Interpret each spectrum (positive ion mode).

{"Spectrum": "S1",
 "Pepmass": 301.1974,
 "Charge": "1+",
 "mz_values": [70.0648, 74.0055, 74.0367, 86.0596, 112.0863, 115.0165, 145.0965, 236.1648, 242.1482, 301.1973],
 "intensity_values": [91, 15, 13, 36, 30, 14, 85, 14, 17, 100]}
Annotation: No annotation. Retention 11.6 min. Collision energy 35.

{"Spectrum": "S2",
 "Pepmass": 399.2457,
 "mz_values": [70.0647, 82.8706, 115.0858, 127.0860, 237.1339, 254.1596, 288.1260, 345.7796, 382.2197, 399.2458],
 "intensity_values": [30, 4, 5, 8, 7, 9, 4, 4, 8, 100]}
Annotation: Precursor loses NH3 to 382.2197. Retention 11.6 min. Collision energy 35.

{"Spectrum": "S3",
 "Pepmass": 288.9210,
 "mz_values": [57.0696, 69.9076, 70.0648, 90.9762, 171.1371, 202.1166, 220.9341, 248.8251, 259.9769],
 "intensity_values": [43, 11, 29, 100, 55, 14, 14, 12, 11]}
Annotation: Unassigned. Retention 11.5 min. Collision energy 35.

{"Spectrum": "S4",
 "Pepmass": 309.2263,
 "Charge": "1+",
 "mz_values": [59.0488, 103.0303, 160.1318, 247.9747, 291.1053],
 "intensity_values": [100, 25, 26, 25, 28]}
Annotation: [M+H]+ of C15H32O6; best candidate, uncertain: PPG (5), CC(O)COC(C)COC(C)COC(C)COC(C)CO. Some main peaks are unassigned, so the spectrum may be mixed. Retention 11.6 min. Collision energy 35.

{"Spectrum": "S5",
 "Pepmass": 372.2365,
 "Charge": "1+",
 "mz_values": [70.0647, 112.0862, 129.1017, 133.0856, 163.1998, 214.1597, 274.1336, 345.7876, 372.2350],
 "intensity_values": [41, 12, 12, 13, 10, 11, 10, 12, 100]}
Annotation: Unassigned. Retention 11.5 min. Collision energy 35.

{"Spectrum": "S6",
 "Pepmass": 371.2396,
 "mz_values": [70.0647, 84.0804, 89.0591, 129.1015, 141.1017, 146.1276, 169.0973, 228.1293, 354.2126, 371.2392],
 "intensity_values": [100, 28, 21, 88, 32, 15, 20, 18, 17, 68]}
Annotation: Precursor loses NH3 to 354.2126. Retention 11.6 min. Collision energy 35.

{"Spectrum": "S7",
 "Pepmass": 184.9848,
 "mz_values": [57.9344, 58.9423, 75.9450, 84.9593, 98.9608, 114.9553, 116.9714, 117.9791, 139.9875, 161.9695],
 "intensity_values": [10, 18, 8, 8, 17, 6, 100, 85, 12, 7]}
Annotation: Reads as inorganic or metal-containing ion. Retention 11.6 min. Collision energy 35.

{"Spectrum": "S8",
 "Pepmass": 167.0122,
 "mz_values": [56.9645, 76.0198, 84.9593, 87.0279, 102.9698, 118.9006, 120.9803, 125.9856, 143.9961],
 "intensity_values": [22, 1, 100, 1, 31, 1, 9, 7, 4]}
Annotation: Probably not a sample metabolite as such: calcium adduct ion, CaC5H7N2O2+. Retention 11.5 min. Collision energy 35.

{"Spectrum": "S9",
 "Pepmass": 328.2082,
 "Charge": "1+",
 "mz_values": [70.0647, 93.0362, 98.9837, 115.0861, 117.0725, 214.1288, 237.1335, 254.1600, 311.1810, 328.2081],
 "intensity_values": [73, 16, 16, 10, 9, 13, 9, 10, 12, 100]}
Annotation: Tentatively NC(=O)CNC(=O)C(CCCN=C(N)N)NC(=O)C1CCCN1 or a related isomer (C13H25N7O3, [M+H]+). Likely class: Polypeptides. Retention 11.6 min. Collision energy 35.
Fragment ions: 70.0647 C4H8N+; 115.0861 C5H11N2O+; 214.1288 C8H16N5O2+ (loss of C5H10N2O); 237.1335 C11H17N4O2+ (loss of C2H9N3O); 254.1600 C11H20N5O2+ (loss of C2H6N2O); 311.1810 C13H23N6O3+ (loss of NH3); 328.2081 C13H26N7O3+ precursor
Structure candidates for C13H25N7O3 [M+H]+, most likely first: NC(=O)CNC(=O)C(CCCN=C(N)N)NC(=O)C1CCCN1: 0.35; none of these: 0.65

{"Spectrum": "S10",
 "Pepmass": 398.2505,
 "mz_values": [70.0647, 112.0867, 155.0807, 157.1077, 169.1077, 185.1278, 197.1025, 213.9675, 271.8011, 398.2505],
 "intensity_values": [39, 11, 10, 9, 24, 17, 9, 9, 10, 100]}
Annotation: No confident match or formula. Retention 11.5 min. Collision energy 35.

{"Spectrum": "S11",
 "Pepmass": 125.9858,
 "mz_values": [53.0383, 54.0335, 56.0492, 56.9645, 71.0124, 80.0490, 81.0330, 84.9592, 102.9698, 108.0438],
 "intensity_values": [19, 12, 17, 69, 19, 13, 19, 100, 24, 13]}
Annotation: Probably not a sample metabolite as such: calcium adduct ion, CaC3H4NO2+. The spectrum may be mixed. Retention 11.6 min. Collision energy 35.

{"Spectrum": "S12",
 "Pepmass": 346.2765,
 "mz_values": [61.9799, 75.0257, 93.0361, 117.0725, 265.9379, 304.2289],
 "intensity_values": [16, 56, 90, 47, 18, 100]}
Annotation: Ion formula probably C19H40NO2S+. This scan alone may not settle the call. Retention 11.6 min. Collision energy 35.
Fragment ions: 75.0257 C3H7S+; 93.0361 C3H9OS+; 117.0725 C6H13S+; 304.2289 C16H34NO2S+ (loss of C3H6)

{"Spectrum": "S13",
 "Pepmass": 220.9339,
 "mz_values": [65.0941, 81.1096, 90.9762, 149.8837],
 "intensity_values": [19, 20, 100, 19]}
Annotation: Reads as inorganic or metal-containing ion. Retention 11.5 min. Collision energy 35.

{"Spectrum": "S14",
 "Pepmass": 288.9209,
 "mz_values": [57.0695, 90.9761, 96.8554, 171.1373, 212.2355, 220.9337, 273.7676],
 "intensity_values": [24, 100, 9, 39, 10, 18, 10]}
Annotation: Not annotated. Retention 11.5 min. Collision energy 35.

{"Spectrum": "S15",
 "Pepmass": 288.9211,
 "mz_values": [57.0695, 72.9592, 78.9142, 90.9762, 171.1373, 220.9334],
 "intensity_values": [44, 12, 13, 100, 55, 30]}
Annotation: No confident match or formula. Retention 11.6 min. Collision energy 35.

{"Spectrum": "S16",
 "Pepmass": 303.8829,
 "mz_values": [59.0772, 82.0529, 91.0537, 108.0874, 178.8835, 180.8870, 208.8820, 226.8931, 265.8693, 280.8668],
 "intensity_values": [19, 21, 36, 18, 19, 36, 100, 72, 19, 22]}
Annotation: Reads as inorganic or metal-containing ion. The spectrum may be mixed. Retention 11.6 min. Collision energy 35.

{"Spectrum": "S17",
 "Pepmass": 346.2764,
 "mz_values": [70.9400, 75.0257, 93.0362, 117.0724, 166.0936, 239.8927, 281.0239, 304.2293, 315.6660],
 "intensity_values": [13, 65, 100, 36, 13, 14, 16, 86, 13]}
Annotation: Ion formula probably C19H40NO2S+. This scan alone may not settle the call. Retention 11.5 min. Collision energy 35.
Fragment ions: 75.0257 C3H7S+; 93.0362 C3H9OS+; 117.0724 C6H13S+; 304.2293 C16H34NO2S+ (loss of C3H6)

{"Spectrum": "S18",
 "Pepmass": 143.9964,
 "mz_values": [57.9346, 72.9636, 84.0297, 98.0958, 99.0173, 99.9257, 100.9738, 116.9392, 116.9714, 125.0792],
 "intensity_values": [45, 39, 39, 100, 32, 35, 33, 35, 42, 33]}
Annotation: Reads as inorganic or metal-containing ion. This scan alone may not settle the call. Retention 11.6 min. Collision energy 35.

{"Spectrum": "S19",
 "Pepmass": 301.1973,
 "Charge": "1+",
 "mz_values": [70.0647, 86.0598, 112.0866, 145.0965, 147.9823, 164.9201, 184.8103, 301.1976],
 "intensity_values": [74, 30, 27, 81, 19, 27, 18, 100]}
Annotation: Unknown. Retention 11.6 min. Collision energy 35.

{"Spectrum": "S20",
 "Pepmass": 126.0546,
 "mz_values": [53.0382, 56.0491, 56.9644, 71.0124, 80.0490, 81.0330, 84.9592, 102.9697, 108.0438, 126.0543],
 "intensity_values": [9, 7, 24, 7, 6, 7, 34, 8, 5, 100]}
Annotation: Ion C6H8NO2+, likely [M+H]+ of C6H7NO2; structure open. Retention 11.5 min. Collision energy 35.

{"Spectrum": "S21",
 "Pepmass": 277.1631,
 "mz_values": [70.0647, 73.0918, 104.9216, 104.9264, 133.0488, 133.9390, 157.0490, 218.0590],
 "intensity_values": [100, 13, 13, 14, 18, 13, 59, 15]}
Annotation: Not annotated. Retention 11.5 min. Collision energy 35.

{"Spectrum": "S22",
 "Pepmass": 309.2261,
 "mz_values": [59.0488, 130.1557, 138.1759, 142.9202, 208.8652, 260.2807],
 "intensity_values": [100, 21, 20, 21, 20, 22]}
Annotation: [M+H]+ of C15H32O6; best candidate, uncertain: PPG (5), CC(O)COC(C)COC(C)COC(C)COC(C)CO. Some main peaks are unassigned, so the spectrum may be mixed. Retention 11.5 min. Collision energy 35.

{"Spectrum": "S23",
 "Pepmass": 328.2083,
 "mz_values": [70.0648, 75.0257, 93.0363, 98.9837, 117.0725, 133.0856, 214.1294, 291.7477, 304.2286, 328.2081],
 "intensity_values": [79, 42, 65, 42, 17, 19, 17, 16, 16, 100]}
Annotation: Ion formula C13H26N7O3+; adduct and structure open. This scan alone may not settle the call. Some main peaks are unassigned, so the spectrum may be mixed. The spectrum may be mixed. Retention 11.5 min. Collision energy 35.

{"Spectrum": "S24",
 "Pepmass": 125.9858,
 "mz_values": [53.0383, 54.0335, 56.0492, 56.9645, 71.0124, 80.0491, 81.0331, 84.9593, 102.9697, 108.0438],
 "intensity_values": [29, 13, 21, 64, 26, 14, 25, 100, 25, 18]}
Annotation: Probably not a sample metabolite as such: calcium adduct ion, CaC3H4NO2+. The spectrum may be mixed. Retention 11.5 min. Collision energy 35.

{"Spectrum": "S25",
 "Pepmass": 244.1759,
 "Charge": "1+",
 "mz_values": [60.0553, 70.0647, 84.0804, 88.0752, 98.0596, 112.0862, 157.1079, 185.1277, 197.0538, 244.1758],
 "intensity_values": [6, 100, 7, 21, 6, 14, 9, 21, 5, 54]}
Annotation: [M+H]+ of C10H21N5O2; best candidate, uncertain: 2-[(4S)-4-amino-5-morpholin-4-yl-5-oxopentyl]guanidine, NC(N)=NCCCC(N)C(=O)N1CCOCC1. Likely class: Carboxylic acids and derivatives. Retention 11.5 min. Collision energy 35.
Fragment ions: 70.0647 C4H8N+ (loss of C6H14N4O2); 84.0804 C5H10N+ (loss of C5H12N4O2); 88.0752 C4H10NO+ (loss of C6H12N4O); 98.0596 C5H8NO+ (loss of C5H14N4O); 112.0862 C5H10N3+ (loss of C5H12N2O2); 157.1079 C6H13N4O+ (loss of C4H9NO); 185.1277 C9H17N2O2+ (loss of CH5N3); 244.1758 C10H22N5O2+ precursor
Structure candidates for C10H21N5O2 [M+H]+, most likely first: 2-[(4S)-4-amino-5-morpholin-4-yl-5-oxopentyl]guanidine, NC(N)=NCCCC(N)C(=O)N1CCOCC1: 0.61; NC(N)=NCCCC(N)C(=O)N1CCC(O)C1 (in silico): 0.04; none of these: 0.35

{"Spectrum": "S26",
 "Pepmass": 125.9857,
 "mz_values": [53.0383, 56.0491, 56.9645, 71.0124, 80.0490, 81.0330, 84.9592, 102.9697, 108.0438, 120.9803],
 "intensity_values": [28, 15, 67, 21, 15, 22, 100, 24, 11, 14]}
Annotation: Probably not a sample metabolite as such: calcium adduct ion, CaC3H4NO2+. The spectrum may be mixed. Retention 11.6 min. Collision energy 35.

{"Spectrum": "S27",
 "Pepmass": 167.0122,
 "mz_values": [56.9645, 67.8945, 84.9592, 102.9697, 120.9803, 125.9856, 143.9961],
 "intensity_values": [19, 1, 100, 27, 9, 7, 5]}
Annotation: Reads as inorganic or metal-containing ion. Retention 11.6 min. Collision energy 35.

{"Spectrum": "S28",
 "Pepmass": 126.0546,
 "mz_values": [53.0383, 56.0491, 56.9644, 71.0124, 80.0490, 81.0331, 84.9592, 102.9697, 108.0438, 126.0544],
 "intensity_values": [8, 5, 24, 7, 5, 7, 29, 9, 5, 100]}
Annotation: Ion C6H8NO2+, likely [M+H]+ of C6H7NO2; structure open. Retention 11.6 min. Collision energy 35.

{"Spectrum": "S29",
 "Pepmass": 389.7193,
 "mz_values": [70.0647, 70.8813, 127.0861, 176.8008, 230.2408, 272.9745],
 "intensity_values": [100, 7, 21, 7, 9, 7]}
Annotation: Not annotated. The spectrum may be mixed. Retention 11.5 min. Collision energy 35.

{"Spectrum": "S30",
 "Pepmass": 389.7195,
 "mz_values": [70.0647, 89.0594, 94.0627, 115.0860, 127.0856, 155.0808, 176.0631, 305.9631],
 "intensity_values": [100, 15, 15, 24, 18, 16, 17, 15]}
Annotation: Not annotated. Retention 11.5 min. Collision energy 35.

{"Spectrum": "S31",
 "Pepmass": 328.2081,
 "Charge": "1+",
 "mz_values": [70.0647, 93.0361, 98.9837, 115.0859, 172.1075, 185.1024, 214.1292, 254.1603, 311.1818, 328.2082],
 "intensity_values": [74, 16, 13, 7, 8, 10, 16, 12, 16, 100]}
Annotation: Tentatively NC(=O)CNC(=O)C(CCCN=C(N)N)NC(=O)C1CCCN1 or a related isomer (C13H25N7O3, [M+H]+). Likely class: Polypeptides. Retention 11.5 min. Collision energy 35.
Fragment ions: 70.0647 C4H8N+; 115.0859 C5H11N2O+; 172.1075 C7H14N3O2+ (loss of C6H12N4O); 185.1024 C7H13N4O2+ (loss of C6H13N3O); 214.1292 C8H16N5O2+ (loss of C5H10N2O); 254.1603 C11H20N5O2+ (loss of C2H6N2O); 311.1818 C13H23N6O3+ (loss of NH3); 328.2082 C13H26N7O3+ precursor
Structure candidates for C13H25N7O3 [M+H]+, most likely first: NC(=O)CNC(=O)C(CCCN=C(N)N)NC(=O)C1CCCN1: 0.35; none of these: 0.65

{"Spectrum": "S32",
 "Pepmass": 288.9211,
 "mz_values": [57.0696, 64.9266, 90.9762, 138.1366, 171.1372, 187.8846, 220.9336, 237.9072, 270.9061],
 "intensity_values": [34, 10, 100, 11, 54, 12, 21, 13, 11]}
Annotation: Not annotated. Retention 11.6 min. Collision energy 35.

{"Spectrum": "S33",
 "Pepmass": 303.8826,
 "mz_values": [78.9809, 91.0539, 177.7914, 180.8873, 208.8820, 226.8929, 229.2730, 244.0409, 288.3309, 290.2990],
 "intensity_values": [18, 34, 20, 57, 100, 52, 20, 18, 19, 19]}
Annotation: Reads as inorganic or metal-containing ion. Retention 11.6 min. Collision energy 35.

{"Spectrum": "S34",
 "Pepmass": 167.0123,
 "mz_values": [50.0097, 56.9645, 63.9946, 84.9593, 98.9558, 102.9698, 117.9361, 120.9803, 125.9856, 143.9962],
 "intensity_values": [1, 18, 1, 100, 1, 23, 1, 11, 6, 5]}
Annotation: Reads as inorganic or metal-containing ion. Retention 11.5 min. Collision energy 35.

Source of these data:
Sample origin: Homo sapiens
Instrument: Obitrap ID-X Tribrid
Study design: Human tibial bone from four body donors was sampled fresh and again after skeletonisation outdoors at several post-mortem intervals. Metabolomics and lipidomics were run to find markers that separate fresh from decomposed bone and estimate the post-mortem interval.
Sample: decomposition stage: Skeletonised; clinical group: deceased body donor; time: 834 days post-mortem; material: tibial bone; method: HILIC, positive ESI, metabolomics
Dataset: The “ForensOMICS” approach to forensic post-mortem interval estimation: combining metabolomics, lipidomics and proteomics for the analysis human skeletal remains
